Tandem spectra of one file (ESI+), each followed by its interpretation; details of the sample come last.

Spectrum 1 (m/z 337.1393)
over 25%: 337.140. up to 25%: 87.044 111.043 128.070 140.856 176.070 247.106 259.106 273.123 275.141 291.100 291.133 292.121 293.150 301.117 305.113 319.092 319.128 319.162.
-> Not annotated. It comes off at 0.7 min.

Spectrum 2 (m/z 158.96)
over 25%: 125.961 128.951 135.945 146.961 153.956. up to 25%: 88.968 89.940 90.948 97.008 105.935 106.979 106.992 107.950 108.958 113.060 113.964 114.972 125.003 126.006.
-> Likely inorganic or metal-containing ion. It comes off at 2.3 min.

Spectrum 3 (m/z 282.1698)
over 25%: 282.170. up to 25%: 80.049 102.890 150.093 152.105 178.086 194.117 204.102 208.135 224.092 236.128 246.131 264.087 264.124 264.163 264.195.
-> Small ions: 80.049 C5H6N+. It comes off at 0.7 min.

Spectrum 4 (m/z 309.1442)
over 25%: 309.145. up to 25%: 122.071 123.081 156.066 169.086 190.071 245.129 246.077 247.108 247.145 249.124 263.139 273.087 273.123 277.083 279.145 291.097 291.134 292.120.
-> Small ions: 122.071 C6H8N3+. It comes off at 0.7 min.

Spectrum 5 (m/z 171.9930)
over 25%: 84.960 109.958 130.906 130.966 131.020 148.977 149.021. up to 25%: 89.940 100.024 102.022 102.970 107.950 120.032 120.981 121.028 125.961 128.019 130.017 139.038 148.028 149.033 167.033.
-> Likely inorganic or metal-containing ion. It comes off at 0.5 min.

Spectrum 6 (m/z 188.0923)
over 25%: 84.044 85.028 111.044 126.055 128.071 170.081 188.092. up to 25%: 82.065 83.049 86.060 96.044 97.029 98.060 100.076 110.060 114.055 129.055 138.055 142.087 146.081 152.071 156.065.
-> Small ions: 170.081 C8H12NO3+, 156.065 C7H10NO3+, 146.081 C6H12NO3+, 142.087 C7H12NO2+, 129.055 C6H9O3+, 128.071 C6H10NO2+, 126.055 C6H8NO2+, 114.055 C5H8NO2+, 111.044 C6H7O2+, 110.060 C6H8NO+, 100.076 C5H10NO+, 98.060 C5H8NO+, 97.029 C5H5O2+, 96.044 C5H6NO+, 86.060 C4H8NO+, 85.028 C4H5O2+, 84.044 C4H6NO+, 83.049 C5H7O+, 82.065 C5H8N+. Commonly read as 84.044 (glutamate or glutamine fragment), though other structures fit. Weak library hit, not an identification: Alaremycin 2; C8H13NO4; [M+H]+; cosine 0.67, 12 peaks. It comes off at 0.9 min.

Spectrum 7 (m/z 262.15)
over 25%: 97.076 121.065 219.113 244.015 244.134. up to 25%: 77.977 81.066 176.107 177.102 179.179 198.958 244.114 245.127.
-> Small ions: 97.076 C5H9N2+. It comes off at 2.5 min.

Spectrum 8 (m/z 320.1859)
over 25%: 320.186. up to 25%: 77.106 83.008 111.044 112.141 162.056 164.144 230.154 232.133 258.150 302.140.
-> Small ions: 164.144 C11H18N+, 111.044 C6H7O2+. It comes off at 0.8 min.

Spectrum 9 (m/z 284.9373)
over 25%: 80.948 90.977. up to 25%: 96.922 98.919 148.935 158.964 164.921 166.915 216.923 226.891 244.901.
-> Likely inorganic or metal-containing ion. It comes off at 0.6 min.

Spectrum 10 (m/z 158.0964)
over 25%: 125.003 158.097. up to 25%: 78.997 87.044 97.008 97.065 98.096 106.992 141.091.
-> Unassigned. It comes off at 3.0 min.

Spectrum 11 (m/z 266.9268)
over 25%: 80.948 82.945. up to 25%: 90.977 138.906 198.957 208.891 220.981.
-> Likely inorganic or metal-containing ion. It comes off at 0.6 min.

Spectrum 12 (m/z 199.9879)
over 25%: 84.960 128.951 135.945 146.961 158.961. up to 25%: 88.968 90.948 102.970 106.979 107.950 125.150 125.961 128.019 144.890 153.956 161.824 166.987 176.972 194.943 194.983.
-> Likely inorganic or metal-containing ion. It comes off at 0.5 min.

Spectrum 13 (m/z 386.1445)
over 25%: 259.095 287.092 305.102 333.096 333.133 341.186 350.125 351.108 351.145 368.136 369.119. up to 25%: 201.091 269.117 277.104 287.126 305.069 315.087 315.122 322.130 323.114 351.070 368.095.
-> Unknown. It comes off at 3.0 min.

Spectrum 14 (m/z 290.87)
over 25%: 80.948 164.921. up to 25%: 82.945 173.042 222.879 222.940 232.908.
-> Likely inorganic or metal-containing ion. It comes off at 0.6 min.

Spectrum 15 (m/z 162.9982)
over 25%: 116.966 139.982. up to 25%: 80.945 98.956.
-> Likely inorganic or metal-containing ion. It comes off at 1.4 min.

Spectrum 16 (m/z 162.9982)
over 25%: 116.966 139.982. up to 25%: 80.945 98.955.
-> Likely inorganic or metal-containing ion. It comes off at 1.7 min.

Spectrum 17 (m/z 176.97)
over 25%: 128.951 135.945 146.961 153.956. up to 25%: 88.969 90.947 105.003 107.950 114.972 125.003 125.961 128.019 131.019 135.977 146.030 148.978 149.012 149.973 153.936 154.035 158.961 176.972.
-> Likely inorganic or metal-containing ion. It comes off at 0.5 min.

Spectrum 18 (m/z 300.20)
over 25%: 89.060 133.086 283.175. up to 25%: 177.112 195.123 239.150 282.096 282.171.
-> Small ions: 89.060 C4H9O2+. Commonly read as 89.060 (polyethylene glycol unit), though other structures fit. It comes off at 2.9 min.

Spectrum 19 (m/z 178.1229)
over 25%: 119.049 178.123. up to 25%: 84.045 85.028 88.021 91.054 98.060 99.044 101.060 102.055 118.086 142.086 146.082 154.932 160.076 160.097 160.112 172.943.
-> Small ions: 160.112 C11H14N+, 98.060 C5H8NO+, 91.054 C7H7+, 84.045 C4H6NO+. Commonly read as 91.054 (benzyl or tropylium), though other structures fit. It comes off at 0.7 min.

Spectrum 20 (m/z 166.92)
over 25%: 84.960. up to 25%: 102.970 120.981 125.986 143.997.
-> Likely inorganic or metal-containing ion. It comes off at 0.6 min.

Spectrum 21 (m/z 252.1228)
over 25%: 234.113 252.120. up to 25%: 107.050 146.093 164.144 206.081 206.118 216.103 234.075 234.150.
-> No annotation. It comes off at 2.3 min.

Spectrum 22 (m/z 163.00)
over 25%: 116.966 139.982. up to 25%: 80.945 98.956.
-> Likely inorganic or metal-containing ion. It comes off at 1.5 min.

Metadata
Source given for the study: environmental samples
MS platform: Q Exactive
Preparation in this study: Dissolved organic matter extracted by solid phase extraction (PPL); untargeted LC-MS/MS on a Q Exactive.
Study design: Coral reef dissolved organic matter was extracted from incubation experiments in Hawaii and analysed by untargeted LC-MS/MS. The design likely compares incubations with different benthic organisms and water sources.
Extract: solid phase extraction PPL
Setting: coral reef incubation experiment
Material: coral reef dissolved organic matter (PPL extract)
Data set: Coral reef DOM - REACTOME Hawaii 2017
Accession: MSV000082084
